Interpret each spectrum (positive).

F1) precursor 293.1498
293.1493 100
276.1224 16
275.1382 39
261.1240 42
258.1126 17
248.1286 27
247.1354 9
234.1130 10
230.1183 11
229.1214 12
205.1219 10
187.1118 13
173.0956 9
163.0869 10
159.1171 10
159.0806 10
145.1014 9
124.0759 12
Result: Fragments: 276.1224 C15H18NO4+, 261.1240 C14H17N2O3+, 258.1126 C15H16NO3+, 248.1286 C14H18NO3+, 187.1118 C13H15O+, 124.0759 C7H10NO+. Ion formula probably C15H21N2O4+. (p = 0.56). Retention time: 4.2 min.
Chance of each structure for C15H20N2O4 [M+H]+: Bripiodionen, CC(C)C1OC(=C2C(=O)C(CC(N)=O)N=C2O)C=CC1C (34%) | Epiderstatin, CC1CC(C)C(O)=NC1=CC(=O)CC1CC(=O)N=C(O)C1 (10%) | other (56%)

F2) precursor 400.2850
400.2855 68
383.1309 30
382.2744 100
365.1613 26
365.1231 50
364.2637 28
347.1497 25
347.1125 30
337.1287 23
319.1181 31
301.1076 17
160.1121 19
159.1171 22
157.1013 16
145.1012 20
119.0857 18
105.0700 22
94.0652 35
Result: Ion formula probably C25H38NO3+. This scan alone may not settle the call. (p = 0.82). Retention time: 4.2 min.

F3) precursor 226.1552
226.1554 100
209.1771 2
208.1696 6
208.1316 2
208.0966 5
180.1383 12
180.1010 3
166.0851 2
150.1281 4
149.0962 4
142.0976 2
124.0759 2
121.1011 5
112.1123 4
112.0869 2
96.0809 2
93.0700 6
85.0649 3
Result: Ion formula probably C11H20N3O2+. This spectrum alone may not be enough to confirm it. (p = 0.64). Retention time: 4.3 min.

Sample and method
Source given for the study: environmental samples
MS platform: Q Exactive
Material: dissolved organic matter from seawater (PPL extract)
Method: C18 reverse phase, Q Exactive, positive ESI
Extract: solid phase extraction (PPL), methanol
Data set: Lab ETNP 2017 and 2018
MassIVE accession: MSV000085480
